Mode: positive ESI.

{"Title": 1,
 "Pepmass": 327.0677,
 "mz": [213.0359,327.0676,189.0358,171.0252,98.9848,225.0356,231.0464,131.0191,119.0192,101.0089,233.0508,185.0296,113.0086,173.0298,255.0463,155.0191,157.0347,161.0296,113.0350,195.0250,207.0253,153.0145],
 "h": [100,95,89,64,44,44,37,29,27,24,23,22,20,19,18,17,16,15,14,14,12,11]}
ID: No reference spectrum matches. No confident formula. Precursor loses C5H8O4 to 195.0250. By mass alone: 113.0350 C4H5N2O2+. Energy setting: 27.5.

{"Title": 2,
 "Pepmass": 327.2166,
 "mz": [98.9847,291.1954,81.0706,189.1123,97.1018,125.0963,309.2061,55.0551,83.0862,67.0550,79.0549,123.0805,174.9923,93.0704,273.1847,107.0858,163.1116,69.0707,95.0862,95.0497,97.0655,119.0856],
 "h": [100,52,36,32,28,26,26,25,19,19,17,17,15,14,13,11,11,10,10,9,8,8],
 "annotation": ["","","C6H9+","C9H17O4+","C7H13+","C8H13O+","","C4H7+","C6H11+","C5H7+","C6H7+","C8H11O+","","C7H9+","","C8H11+","C11H15O+","C5H9+","C7H11+","C6H7O+","C6H9O+","C9H11+"]}
ID: Ion C18H31O5+, likely [M+H]+ of C18H30O5; structure open. Energy setting: 27.5.

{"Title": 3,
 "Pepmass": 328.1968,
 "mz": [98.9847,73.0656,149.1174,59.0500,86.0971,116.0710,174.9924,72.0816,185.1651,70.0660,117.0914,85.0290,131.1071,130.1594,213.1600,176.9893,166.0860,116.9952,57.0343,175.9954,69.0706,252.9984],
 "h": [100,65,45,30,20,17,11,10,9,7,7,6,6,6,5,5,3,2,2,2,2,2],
 "annotation": ["","C4H9O+","C7H17O3+","C3H7O+","","","","","","","C6H13O2+","C4H5O2+","C7H15O2+","","","","","","","","",""]}
ID: Ion C13H30NO8+, likely [M+NH4]+ of C13H26O8; structure open. Energy setting: 27.5.

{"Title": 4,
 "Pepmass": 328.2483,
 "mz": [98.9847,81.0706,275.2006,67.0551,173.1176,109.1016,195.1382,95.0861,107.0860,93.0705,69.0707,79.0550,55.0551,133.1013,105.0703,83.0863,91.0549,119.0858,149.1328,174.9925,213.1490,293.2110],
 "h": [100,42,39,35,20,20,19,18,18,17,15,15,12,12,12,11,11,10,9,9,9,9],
 "annotation": ["","C6H9+","C18H27O2+","C5H7+","C9H17O3+","C8H13+","C12H19O2+","C7H11+","C8H11+","C7H9+","C5H9+","C6H7+","C4H7+","C10H13+","C8H9+","C6H11+","C7H7+","C9H11+","C11H17+","","C12H21O3+",""]}
ID: Ion C18H34NO4+, likely [M+NH4]+ of C18H30O4; structure open. Energy setting: 27.5.

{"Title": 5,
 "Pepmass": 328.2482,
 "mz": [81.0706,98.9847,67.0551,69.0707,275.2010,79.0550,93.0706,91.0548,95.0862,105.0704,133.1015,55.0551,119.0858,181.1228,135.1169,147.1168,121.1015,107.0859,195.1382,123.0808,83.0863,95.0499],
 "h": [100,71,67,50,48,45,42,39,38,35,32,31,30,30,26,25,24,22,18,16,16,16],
 "annotation": ["C6H9+","","C5H7+","C5H9+","C18H27O2+","C6H7+","C7H9+","C7H7+","C7H11+","C8H9+","C10H13+","C4H7+","C9H11+","C11H17O2+","C10H15+","C11H15+","C9H13+","C8H11+","C12H19O2+","C8H11O+","C6H11+","C6H7O+"]}
ID: Ion C18H34NO4+, likely [M+NH4]+ of C18H30O4; structure open. Energy setting: 27.5.

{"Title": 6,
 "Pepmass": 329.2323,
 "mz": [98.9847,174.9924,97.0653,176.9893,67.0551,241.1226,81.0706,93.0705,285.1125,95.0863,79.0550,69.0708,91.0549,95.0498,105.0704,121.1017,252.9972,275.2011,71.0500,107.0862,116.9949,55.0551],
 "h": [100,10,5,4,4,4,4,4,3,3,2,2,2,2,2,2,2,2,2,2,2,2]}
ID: Ion formula probably C18H33O5+. Much of the strong signal is not assigned to this ion. Energy setting: 27.5.

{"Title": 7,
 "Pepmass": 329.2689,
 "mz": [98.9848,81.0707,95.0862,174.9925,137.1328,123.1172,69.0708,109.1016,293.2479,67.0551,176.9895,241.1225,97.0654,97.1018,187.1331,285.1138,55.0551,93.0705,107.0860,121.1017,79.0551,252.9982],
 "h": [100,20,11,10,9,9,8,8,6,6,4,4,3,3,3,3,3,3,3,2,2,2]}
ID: Ion formula probably C19H37O4+. This spectrum alone may not be enough to confirm it. Much of the strong signal is not assigned to this ion. Energy setting: 27.5.

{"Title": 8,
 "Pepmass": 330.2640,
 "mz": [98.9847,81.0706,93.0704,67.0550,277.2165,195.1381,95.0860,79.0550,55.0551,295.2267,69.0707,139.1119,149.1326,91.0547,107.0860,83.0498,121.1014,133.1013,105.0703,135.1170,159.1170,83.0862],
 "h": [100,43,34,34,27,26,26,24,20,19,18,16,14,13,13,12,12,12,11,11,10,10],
 "annotation": ["","C6H9+","C7H9+","C5H7+","C18H29O2+","","C7H11+","C6H7+","C4H7+","","C5H9+","C9H15O+","C11H17+","C7H7+","C8H11+","C5H7O+","C9H13+","C10H13+","C8H9+","C10H15+","C12H15+","C6H11+"]}
ID: Composition C18H36NO4+; not identified further. Energy setting: 27.5.

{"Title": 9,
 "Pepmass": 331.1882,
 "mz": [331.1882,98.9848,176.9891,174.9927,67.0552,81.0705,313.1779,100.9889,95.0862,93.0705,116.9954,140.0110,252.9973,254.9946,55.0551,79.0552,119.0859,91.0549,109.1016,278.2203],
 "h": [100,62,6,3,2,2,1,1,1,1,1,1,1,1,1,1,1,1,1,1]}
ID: Ion formula probably C18H28NaO4+. Energy setting: 27.5.

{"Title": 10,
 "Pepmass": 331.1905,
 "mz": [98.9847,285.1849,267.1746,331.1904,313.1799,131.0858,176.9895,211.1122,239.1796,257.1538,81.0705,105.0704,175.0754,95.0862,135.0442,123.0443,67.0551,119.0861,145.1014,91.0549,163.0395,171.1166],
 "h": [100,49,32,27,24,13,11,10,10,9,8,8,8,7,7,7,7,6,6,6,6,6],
 "annotation": ["","C19H25O2+","C19H23O+","precursor","C20H25O3+","C10H11+","","C15H15O+","C18H23+","C17H21O2+","C6H9+","C8H9+","C11H11O2+","C7H11+","C8H7O2+","C7H7O2+","C5H7+","C9H11+","C11H13+","C7H7+","C9H7O3+","C13H15+"]}
ID: Composition C20H27O4+; not identified further. Energy setting: 27.5.

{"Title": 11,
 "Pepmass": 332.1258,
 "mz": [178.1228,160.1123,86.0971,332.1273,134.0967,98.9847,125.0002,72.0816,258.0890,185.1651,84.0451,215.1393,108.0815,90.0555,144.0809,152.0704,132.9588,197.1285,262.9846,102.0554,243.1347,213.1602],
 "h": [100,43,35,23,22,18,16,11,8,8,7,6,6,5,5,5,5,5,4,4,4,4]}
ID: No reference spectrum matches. No confident formula. By mass alone: 160.1123 C11H14N+, 144.0809 C10H10N+, 134.0967 C9H12N+, 108.0815 C7H10N+, 90.0555 C3H8NO2+, 86.0971 C5H12N+, 84.0451 C4H6NO+. Often a marker: 86.0971 (leucine or isoleucine immonium); isomers are possible. Energy setting: 27.5.

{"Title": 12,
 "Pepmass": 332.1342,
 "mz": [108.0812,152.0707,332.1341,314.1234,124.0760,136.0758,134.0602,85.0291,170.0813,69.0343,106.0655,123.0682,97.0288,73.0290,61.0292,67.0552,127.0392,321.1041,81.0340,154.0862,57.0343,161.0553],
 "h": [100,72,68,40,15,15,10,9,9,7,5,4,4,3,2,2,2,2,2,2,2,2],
 "annotation": ["C7H10N+","C8H10NO2+","precursor","","C7H10NO+","C8H10NO+","C8H8NO+","C4H5O2+","C8H12NO3+","C4H5O+","C7H8N+","","","","","","","","","","",""]}
ID: [M+H]+ of C14H21NO8; a weak lead is Pyridoxine + O-Hex, Cc1ncc(COC2OC(CO)C(O)C(O)C2O)c(CO)c1O or something close to it. Likely class: Pyridines and derivatives. Energy setting: 27.5.
Structure candidates for C14H21NO8 [M+H]+, most likely first: Pyridoxine + O-Hex, Cc1ncc(COC2OC(CO)C(O)C(O)C2O)c(CO)c1O (0.24); Cc1ncc(COCC2OC(O)C(O)C(O)C2O)c(CO)c1O (0.06); Cc1ncc(COC2(CO)OC(CO)C(O)C2O)c(CO)c1O (0.04); none of these (0.66)

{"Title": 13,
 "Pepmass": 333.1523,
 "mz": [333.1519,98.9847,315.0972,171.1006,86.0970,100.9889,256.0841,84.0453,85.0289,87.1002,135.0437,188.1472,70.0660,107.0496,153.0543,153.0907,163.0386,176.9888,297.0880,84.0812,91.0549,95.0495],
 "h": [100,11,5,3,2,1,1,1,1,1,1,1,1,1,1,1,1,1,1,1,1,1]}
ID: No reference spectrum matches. No confident formula. Precursor loses C6H10O5 to 171.1006. By mass alone: 107.0496 C7H7O+, 95.0495 C6H7O+, 91.0549 C7H7+, 86.0970 C5H12N+, 85.0289 C4H5O2+, 84.0812 C5H10N+. Often a marker: 86.0970 (leucine or isoleucine immonium); isomers are possible. Energy setting: 27.5.

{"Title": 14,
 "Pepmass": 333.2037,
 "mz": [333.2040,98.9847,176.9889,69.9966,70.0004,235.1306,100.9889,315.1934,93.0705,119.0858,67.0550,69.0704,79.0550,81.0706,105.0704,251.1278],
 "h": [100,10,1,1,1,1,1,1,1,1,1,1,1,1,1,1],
 "annotation": ["precursor","","","","","C12H20NaO3+","","C18H28NaO3+","C7H9+","C9H11+","C5H7+","C5H9+","C6H7+","C6H9+","C8H9+",""]}
ID: Ion formula probably C18H30NaO4+. Energy setting: 27.5.

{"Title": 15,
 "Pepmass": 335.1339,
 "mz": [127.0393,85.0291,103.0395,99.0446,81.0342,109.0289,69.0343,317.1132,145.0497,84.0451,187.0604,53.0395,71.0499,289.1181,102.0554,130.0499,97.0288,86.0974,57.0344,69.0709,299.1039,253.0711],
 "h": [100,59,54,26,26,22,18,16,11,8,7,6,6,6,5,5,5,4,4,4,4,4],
 "annotation": ["C6H7O3+","C4H5O2+","C4H7O3+","C5H7O2+","C5H5O+","C6H5O2+","C4H5O+","","C6H9O4+","","C8H11O5+","C4H5+","C4H7O+","","","","C5H5O2+","","C3H5O+","C5H9+","",""]}
ID: Ion C14H23O9+, likely [M+H]+ of C14H22O9; structure open. Energy setting: 27.5.

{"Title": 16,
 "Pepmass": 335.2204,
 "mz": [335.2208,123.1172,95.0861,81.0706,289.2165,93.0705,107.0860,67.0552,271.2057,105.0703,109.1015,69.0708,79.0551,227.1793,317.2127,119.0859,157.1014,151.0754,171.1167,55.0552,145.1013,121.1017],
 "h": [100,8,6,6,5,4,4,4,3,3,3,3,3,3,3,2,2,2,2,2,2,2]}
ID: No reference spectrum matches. No confident formula. Precursor loses CH2O2 to 289.2165, CH2O2 + H2O to 271.2057. By mass alone: 157.1014 C12H13+, 145.1013 C11H13+, 123.1172 C9H15+, 121.1017 C9H13+, 119.0859 C9H11+, 109.1015 C8H13+, 107.0860 C8H11+, 105.0703 C8H9+, 95.0861 C7H11+, 93.0705 C7H9+, 81.0706 C6H9+. Energy setting: 27.5.

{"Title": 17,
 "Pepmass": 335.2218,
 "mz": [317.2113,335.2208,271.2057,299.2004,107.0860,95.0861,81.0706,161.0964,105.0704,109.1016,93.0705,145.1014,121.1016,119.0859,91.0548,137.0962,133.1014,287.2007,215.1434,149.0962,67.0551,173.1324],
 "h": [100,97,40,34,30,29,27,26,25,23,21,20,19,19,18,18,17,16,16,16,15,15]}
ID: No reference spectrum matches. No confident formula. Precursor loses H2O to 317.2113, CH2O2 + H2O to 271.2057. By mass alone: 149.0962 C10H13O+, 145.1014 C11H13+, 137.0962 C9H13O+, 133.1014 C10H13+, 121.1016 C9H13+, 119.0859 C9H11+, 109.1016 C8H13+, 107.0860 C8H11+, 105.0704 C8H9+, 95.0861 C7H11+, 93.0705 C7H9+, 91.0548 C7H7+, 81.0706 C6H9+. Often a marker: 91.0548 (benzyl or tropylium); isomers are possible. Energy setting: 27.5.

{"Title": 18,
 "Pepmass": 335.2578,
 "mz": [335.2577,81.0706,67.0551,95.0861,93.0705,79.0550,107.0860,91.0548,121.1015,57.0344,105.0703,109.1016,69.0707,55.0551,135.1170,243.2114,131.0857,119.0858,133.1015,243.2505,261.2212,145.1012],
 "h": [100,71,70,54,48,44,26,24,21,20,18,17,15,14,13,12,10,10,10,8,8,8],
 "annotation": ["precursor","C6H9+","C5H7+","C7H11+","C7H9+","C6H7+","C8H11+","C7H7+","C9H13+","C3H5O+","C8H9+","C8H13+","C5H9+","C4H7+","C10H15+","C18H27+","C10H11+","C9H11+","C10H13+","","","C11H13+"]}
ID: A weak lead: MG 18:3, C21H36O4, [M+H-H2O]+. Energy setting: 27.5.

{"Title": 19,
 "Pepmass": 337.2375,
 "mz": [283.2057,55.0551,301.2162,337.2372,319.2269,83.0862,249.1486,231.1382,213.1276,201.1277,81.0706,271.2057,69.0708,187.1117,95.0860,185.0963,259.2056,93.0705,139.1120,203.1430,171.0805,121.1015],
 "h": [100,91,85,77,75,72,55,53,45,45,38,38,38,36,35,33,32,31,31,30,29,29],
 "annotation": ["C20H27O+","C4H7+","","precursor","C20H31O3+","C6H11+","C15H21O3+","","","","C6H9+","C19H27O+","C5H9+","","C7H11+","C13H13O+","C18H27O+","C7H9+","C9H15O+","C14H19O+","C12H11O+","C9H13+"]}
ID: Ion C20H33O4+, likely [M+H]+ of C20H32O4; structure open. Energy setting: 27.5.

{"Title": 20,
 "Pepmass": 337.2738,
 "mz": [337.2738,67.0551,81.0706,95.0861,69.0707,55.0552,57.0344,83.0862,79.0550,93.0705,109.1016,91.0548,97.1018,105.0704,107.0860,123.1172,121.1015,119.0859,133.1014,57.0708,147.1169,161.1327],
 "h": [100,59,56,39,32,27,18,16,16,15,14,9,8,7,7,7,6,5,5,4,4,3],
 "annotation": ["precursor","C5H7+","C6H9+","C7H11+","C5H9+","C4H7+","C3H5O+","C6H11+","C6H7+","C7H9+","C8H13+","C7H7+","C7H13+","C8H9+","C8H11+","C9H15+","C9H13+","C9H11+","C10H13+","C4H9+","C11H15+","C12H17+"]}
ID: Likely the lipid MG 18:2 (C21H38O4, [M+H-H2O]+). Energy setting: 27.5.

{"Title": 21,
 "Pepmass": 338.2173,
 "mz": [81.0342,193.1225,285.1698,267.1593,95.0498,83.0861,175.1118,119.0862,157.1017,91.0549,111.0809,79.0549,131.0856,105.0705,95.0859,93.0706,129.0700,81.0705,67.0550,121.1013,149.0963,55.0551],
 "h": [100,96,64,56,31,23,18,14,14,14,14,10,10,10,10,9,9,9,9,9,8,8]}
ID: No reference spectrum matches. Ranked ion formulas (unconfirmed): C15H32NO7+ (97% of fragment height). If right, neutral C15H28O7, [M+NH4]+. Under C15H32NO7+: main product ions: 285.1698 C15H25O5+, 267.1593 C15H23O4+, 193.1225 C12H17O2+, 175.1118 C12H15O+, 157.1017 C12H13+, 149.0963 C10H13O+, 131.0856 C10H11+, 129.0700 C10H9+, 121.1013 C9H13+, 119.0862 C9H11+, 111.0809 C7H11O+, 105.0705 C8H9+, 95.0859 C7H11+, 95.0498 C6H7O+, 93.0706 C7H9+, 91.0549 C7H7+, 83.0861 C6H11+, 81.0705 C6H9+, 81.0342 C5H5O+, 79.0549 C6H7+, 67.0550 C5H7+, 55.0551 C4H7+. Energy setting: 27.5.

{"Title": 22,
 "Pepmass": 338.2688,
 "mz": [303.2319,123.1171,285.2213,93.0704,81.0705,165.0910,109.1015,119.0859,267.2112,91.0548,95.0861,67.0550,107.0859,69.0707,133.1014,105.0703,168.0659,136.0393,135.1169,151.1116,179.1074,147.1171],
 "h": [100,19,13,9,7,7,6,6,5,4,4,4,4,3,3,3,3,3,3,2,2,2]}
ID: Ion C20H36NO3+, likely [M+NH4]+ of C20H32O3; structure open. Energy setting: 27.5.

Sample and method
Source given for the study: Canna indica
Instrument: Q Exactive
Project: Reference metabolome of Canna indica, several tissues, redundant spectra removed
